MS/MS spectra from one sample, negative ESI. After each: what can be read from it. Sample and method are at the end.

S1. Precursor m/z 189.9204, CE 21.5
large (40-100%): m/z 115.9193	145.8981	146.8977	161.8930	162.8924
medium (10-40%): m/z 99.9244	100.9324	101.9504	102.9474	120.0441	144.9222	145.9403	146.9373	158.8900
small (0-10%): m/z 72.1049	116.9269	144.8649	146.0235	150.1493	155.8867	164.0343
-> Reads as inorganic or metal-containing ion. Retention 26.2 min.

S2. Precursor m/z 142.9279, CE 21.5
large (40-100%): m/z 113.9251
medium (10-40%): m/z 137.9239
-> Reads as inorganic or metal-containing ion. A better scan would help confirm this. The spectrum may be mixed. Retention 26.2 min.

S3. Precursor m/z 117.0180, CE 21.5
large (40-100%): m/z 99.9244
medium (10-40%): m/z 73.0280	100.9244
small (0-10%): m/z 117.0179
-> Reads as inorganic or metal-containing ion. The spectrum may be mixed. Retention 26.2 min.

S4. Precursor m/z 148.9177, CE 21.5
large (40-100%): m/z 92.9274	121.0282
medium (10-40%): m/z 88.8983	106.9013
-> Reads as inorganic or metal-containing ion. Retention 26.2 min.

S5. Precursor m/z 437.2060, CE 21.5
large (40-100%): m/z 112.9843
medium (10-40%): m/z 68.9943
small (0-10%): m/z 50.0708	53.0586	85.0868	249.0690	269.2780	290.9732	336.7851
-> Ion formula probably C23H30N2NaO5-. Another ion of the same compound would help confirm this. Retention 26.2 min.

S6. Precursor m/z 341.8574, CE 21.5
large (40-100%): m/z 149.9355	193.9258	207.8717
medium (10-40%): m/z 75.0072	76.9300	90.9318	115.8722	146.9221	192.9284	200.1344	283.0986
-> Reads as inorganic or metal-containing ion. Retention 26.3 min.

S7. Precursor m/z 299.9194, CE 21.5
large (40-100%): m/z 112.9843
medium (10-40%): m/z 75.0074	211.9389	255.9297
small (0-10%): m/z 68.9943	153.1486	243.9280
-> Reads as inorganic or metal-containing ion. Retention 26.3 min.

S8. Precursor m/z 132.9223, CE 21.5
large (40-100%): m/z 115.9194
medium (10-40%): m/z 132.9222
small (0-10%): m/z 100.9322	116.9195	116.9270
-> Reads as inorganic or metal-containing ion. A better scan would help confirm this. Retention 26.3 min.

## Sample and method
Source: Solanum lycopersicum
Acquired on: Thermo Q Exactive Plus Orbitrap
Preparation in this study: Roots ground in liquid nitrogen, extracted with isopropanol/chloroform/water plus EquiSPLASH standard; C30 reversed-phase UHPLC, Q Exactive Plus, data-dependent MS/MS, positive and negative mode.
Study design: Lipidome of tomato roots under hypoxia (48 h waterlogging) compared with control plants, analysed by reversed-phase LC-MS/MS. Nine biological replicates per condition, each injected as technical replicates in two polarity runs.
Material: roots
Method: C30 reversed phase, negative mode
Strain: Moneymaker
Extract: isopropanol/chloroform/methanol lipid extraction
Treatment: hypoxia (48 h waterlogging)
Project: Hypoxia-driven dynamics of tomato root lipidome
